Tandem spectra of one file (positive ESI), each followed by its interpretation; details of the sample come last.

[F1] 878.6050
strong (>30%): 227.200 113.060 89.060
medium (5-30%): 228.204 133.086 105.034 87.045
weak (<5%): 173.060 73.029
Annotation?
Small ions: 89.060 C4H9O2+, 87.045 C4H7O2+. Often a marker: 89.060 (polyethylene glycol unit); isomers are possible. No confident formula. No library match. Retention time: 28.0 min.

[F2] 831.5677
strong (>30%): 227.200 [C14H27O2+] 113.060 [C6H9O2+] 89.060 [C4H9O2+] 59.050 [C3H7O+]
medium (5-30%): 228.204 173.060 149.023 133.086 117.091 [C6H13O2+] 105.034 [C7H5O+] 103.076 [C5H11O2+] 101.060 [C5H9O2+] 87.045 [C4H7O2+] 73.029 [C3H5O2+] 69.034 [C4H5O+]
weak (<5%): 114.063 95.086 [C7H11+] 81.070 [C6H9+]
What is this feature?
Tentatively CCCCCCCCCCCC(=O)OCCOCCOCCOCCOCCOCCOCCOCCOCCOCCOCCOCCOCCOCCOC or a related isomer (C41H82O16, [M+H]+). (p = 0.60). Retention time: 28.0 min.
Chance of each structure for C41H82O16 [M+H]+: 60% CCCCCCCCCCCC(=O)OCCOCCOCCOCCOCCOCCOCCOCCOCCOCCOCCOCCOCCOCCOC; 40% none of these

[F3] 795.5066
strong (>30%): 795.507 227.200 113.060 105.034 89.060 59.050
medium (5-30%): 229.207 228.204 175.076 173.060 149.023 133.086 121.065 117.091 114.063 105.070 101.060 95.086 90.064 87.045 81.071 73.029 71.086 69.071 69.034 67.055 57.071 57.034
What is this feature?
Small ions: 89.060 C4H9O2+, 87.045 C4H7O2+, 81.071 C6H9+, 73.029 C3H5O2+, 71.086 C5H11+, 69.071 C5H9+, 67.055 C5H7+, 59.050 C3H7O+, 57.071 C4H9+, 57.034 C3H5O+. Often a marker: 89.060 (polyethylene glycol unit); isomers are possible. No confident formula. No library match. Retention time: 28.1 min.

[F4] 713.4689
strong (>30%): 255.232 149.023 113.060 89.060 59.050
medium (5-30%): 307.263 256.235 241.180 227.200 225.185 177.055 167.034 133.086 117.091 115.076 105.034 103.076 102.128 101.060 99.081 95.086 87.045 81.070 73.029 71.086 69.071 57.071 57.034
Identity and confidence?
Small ions: 102.128 C6H16N+, 89.060 C4H9O2+, 87.045 C4H7O2+, 81.070 C6H9+, 73.029 C3H5O2+, 71.086 C5H11+, 69.071 C5H9+, 59.050 C3H7O+, 57.071 C4H9+, 57.034 C3H5O+. Often a marker: 89.060 (polyethylene glycol unit); isomers are possible. No confident formula. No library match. Retention time: 28.1 min.

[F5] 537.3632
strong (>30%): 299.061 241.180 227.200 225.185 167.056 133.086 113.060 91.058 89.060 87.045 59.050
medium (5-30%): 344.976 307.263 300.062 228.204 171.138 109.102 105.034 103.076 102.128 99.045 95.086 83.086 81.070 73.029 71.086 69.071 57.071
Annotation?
Small ions: 102.128 C6H16N+, 89.060 C4H9O2+, 87.045 C4H7O2+, 83.086 C6H11+, 81.070 C6H9+, 73.029 C3H5O2+, 71.086 C5H11+, 69.071 C5H9+, 59.050 C3H7O+, 57.071 C4H9+. Often a marker: 89.060 (polyethylene glycol unit); isomers are possible. No confident formula. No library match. Retention time: 28.0 min.

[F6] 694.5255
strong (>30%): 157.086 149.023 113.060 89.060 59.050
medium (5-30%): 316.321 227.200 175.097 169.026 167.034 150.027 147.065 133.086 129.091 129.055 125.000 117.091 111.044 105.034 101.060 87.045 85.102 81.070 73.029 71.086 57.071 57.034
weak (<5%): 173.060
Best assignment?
Small ions: 89.060 C4H9O2+, 87.045 C4H7O2+, 85.102 C6H13+, 73.029 C3H5O2+, 71.086 C5H11+, 59.050 C3H7O+, 57.071 C4H9+, 57.034 C3H5O+. Often a marker: 89.060 (polyethylene glycol unit); isomers are possible. No confident formula. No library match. Retention time: 28.0 min.

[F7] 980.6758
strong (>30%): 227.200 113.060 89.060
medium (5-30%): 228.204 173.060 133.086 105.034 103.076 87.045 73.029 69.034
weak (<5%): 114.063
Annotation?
Small ions: 89.060 C4H9O2+, 87.045 C4H7O2+, 73.029 C3H5O2+. Often a marker: 89.060 (polyethylene glycol unit); isomers are possible. No confident formula. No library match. Retention time: 28.1 min.

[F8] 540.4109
strong (>30%): 227.200 [C14H27O2+]
medium (5-30%): 228.204 103.076 [C5H11O2+] 59.050 [C3H7O+]
Best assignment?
Tentatively CCCCCCCCCCCC(=O)OCCOCCOCCOCCOCCOCCOCCOC or a related isomer (C27H54O9, [M+NH4]+). Likely class: Fatty Acyls. (p = 0.52). Retention time: 28.0 min.
Chance of each structure for C27H54O9 [M+NH4]+: 41% CCCCCCCCCCCC(=O)OCCOCCOCCOCCOCCOCCOCCOC; 59% none of these

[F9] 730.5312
strong (>30%): 255.232 [C16H31O2+] 227.200 [C14H27O2+] 89.060 [C4H9O2+]
medium (5-30%): 256.235 228.204 171.138 [C10H19O2+] 133.086 113.060 [C6H9O2+] 105.034 [C7H5O+] 95.086 [C7H11+] 87.045 [C4H7O2+] 73.029 [C3H5O2+] 59.050 [C3H7O+] 57.071 [C4H9+]
weak (<5%): 117.091 [C6H13O2+] 103.076 [C5H11O2+] 81.071 [C6H9+] 57.034 [C3H5O+]
Which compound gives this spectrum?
Tentatively CCCCCCCCCCCCCC(=O)OCCOCCOCCOCCOCCOCCOCCOCCOCCOCCOCCO or a related isomer (C36H72O13, [M+NH4]+). (p = 0.53). Retention time: 28.1 min.
Chance of each structure for C36H72O13 [M+NH4]+: 53% CCCCCCCCCCCCCC(=O)OCCOCCOCCOCCOCCOCCOCCOCCOCCOCCOCCO; 47% none of these

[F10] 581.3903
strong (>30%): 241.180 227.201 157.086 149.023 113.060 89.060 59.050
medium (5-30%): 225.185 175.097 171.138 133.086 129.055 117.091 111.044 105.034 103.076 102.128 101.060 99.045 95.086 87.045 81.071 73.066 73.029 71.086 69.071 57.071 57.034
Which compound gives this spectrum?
Small ions: 102.128 C6H16N+, 89.060 C4H9O2+, 87.045 C4H7O2+, 81.071 C6H9+, 73.029 C3H5O2+, 71.086 C5H11+, 69.071 C5H9+, 59.050 C3H7O+, 57.071 C4H9+, 57.034 C3H5O+. Often a marker: 89.060 (polyethylene glycol unit); isomers are possible. No confident formula. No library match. Retention time: 28.0 min.

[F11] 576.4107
strong (>30%): 133.086 89.060 [C4H9O2+] 87.045 [C4H7O2+]
medium (5-30%): 277.216 [C18H29O2+] 272.295 [C17H38NO+] 249.992 239.165 [C14H23O3+] 233.190 [C16H25O+] 227.200 [C14H27O2+] 177.112 [C8H17O4+] 175.133 [C9H19O3+] 171.138 [C10H19O2+] 165.091 [C10H13O2+] 157.122 [C9H17O2+] 149.023 147.081 [C10H11O+] 135.080 [C9H11O+] 121.065 [C8H9O+] 117.091 [C6H13O2+] 115.076 [C6H11O2+] 113.060 [C6H9O2+] 105.034 [C7H5O+] 103.076 [C5H11O2+] 102.128 99.081 [C6H11O+] 97.065 [C6H9O+] 95.086 [C7H11+] 81.070 [C6H9+]
Identity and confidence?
Ion formula probably C30H58NO9+. This spectrum alone may not be enough to confirm it. (p = 0.60). Retention time: 28.0 min.
Chance of each structure for C30H54O9 [M+NH4]+: 5% CCCCCCCCc1ccc(OCCOCCOCCOCCOCCOCCOCCOCCO)cc1; 5% Anapoe-X-114, CC(C)(C)CC(C)(C)c1ccc(OCCOCCOCCOCCOCCOCCOCCOCCO)cc1; 90% none of these

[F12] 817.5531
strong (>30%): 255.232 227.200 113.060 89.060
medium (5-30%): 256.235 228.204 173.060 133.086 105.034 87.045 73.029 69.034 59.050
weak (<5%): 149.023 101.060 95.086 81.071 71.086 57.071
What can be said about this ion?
Small ions: 89.060 C4H9O2+, 87.045 C4H7O2+, 73.029 C3H5O2+, 59.050 C3H7O+. Often a marker: 89.060 (polyethylene glycol unit); isomers are possible. No confident formula. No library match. Retention time: 28.0 min.

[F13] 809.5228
strong (>30%): 113.060 [C6H9O2+] 105.034 [C7H5O+] 89.060 [C4H9O2+] 59.050 [C3H7O+]
medium (5-30%): 809.522 [precursor] 229.207 228.204 227.200 [C14H27O2+] 175.076 [C11H11O2+] 173.060 149.024 133.086 114.063 103.076 [C5H11O2+] 101.060 [C5H9O2+] 95.086 [C7H11+] 87.045 [C4H7O2+] 86.097 81.071 [C6H9+] 73.029 [C3H5O2+] 71.086 [C5H11+] 69.071 [C5H9+] 69.034 [C4H5O+] 57.071 [C4H9+] 57.034 [C3H5O+]
weak (<5%): 167.070 117.091 [C6H13O2+] 85.102 [C6H13+]
Which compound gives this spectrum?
Tentatively CCCCCCCCCCCC(=O)OCCOCCOCCOCCOCCOCCOCCOCCOCCOCCOCCOCCOCCOC or a related isomer (C39H78O15, [M+Na]+). This ion alone may not settle the call. (p = 0.61). Retention time: 28.0 min.

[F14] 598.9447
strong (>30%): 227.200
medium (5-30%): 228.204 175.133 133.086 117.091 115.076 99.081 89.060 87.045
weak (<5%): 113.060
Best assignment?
Small ions: 89.060 C4H9O2+, 87.045 C4H7O2+. Often a marker: 89.060 (polyethylene glycol unit); isomers are possible. No confident formula. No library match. Retention time: 27.9 min.

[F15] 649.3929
strong (>30%): 113.060 [C6H9O2+] 89.060 [C4H9O2+] 87.045 [C4H7O2+] 59.050 [C3H7O+]
medium (5-30%): 649.390 [precursor] 272.294 227.200 [C14H27O2+] 175.076 [C11H11O2+] 173.060 149.023 133.086 125.000 [C4H6KO2+] 117.091 [C6H13O2+] 115.076 [C6H11O2+] 109.102 [C8H13+] 105.034 [C7H5O+] 103.076 [C5H11O2+] 101.060 [C5H9O2+] 99.081 [C6H11O+] 95.086 [C7H11+] 81.070 [C6H9+] 73.029 [C3H5O2+] 71.086 [C5H11+] 69.071 [C5H9+] 69.034 [C4H5O+] 67.055 [C5H7+] 57.071 [C4H9+] 57.034 [C3H5O+]
Annotation?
Ion C31H62KO11+, likely [M+K]+ of C31H62O11; structure open. This ion alone may not settle the call. (p = 0.75). Retention time: 28.0 min.

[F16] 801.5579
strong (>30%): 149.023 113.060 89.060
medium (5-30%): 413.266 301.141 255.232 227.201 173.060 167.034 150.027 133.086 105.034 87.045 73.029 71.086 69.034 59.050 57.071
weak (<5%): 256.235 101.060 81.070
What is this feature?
Small ions: 89.060 C4H9O2+, 87.045 C4H7O2+, 73.029 C3H5O2+, 71.086 C5H11+, 59.050 C3H7O+, 57.071 C4H9+. Often a marker: 89.060 (polyethylene glycol unit); isomers are possible. No confident formula. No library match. Retention time: 28.1 min.

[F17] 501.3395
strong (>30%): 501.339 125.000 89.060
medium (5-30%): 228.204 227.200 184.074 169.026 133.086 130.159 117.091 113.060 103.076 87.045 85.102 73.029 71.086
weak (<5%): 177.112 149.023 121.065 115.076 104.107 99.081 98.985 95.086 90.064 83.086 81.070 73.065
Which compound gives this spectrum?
Small ions: 130.159 C8H20N+, 104.107 C5H14NO+, 89.060 C4H9O2+, 87.045 C4H7O2+, 85.102 C6H13+, 83.086 C6H11+, 73.029 C3H5O2+, 71.086 C5H11+. Often a marker: 89.060 (polyethylene glycol unit); isomers are possible. No confident formula. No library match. Retention time: 28.0 min.

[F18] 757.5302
strong (>30%): 255.232 [C16H31O2+] 113.060 [C6H9O2+] 89.060 [C4H9O2+] 59.050 [C3H7O+]
medium (5-30%): 256.235 227.200 [C14H27O2+] 173.060 133.086 117.091 [C6H13O2+] 109.102 [C8H13+] 105.034 [C7H5O+] 103.076 [C5H11O2+] 102.128 101.060 [C5H9O2+] 95.086 [C7H11+] 87.045 [C4H7O2+] 81.070 [C6H9+] 73.029 [C3H5O2+] 71.086 [C5H11+] 69.034 [C4H5O+] 67.055 [C5H7+] 57.071 [C4H9+] 57.034 [C3H5O+]
weak (<5%): 149.023 114.063 99.044 [C5H7O2+] 85.102 [C6H13+] 69.071 [C5H9+]
Identity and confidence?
Ion formula probably C38H77O14+. This ion alone may not settle the call. (p = 0.76). Retention time: 28.0 min.

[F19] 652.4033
strong (>30%): 125.000 [C4H6KO2+] 113.060 [C6H9O2+] 89.060 [C4H9O2+] 59.050 [C3H7O+]
medium (5-30%): 227.200 [C14H27O2+] 169.026 [C6H10KO3+] 149.023 133.086 117.091 [C6H13O2+] 107.071 [C4H11O3+] 105.034 [C7H5O+] 103.076 [C5H11O2+] 101.060 [C5H9O2+] 98.985 [C2H4KO2+] 95.086 [C7H11+] 88.113 [C5H14N+] 87.045 [C4H7O2+] 85.102 [C6H13+] 83.086 [C6H11+] 81.070 [C6H9+] 73.066 [C4H9O+] 73.029 [C3H5O2+] 71.086 [C5H11+] 69.071 [C5H9+] 69.034 [C4H5O+] 67.055 [C5H7+] 57.071 [C4H9+] 57.034 [C3H5O+]
Annotation?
Ion formula probably C30H63KNO11+. This ion alone may not settle the call. (p = 0.75). Retention time: 28.1 min.

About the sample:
Sample origin: Theonella swinhoei
Mass spectrometer: Q Exactive
Strain: yellow chemotype
Project: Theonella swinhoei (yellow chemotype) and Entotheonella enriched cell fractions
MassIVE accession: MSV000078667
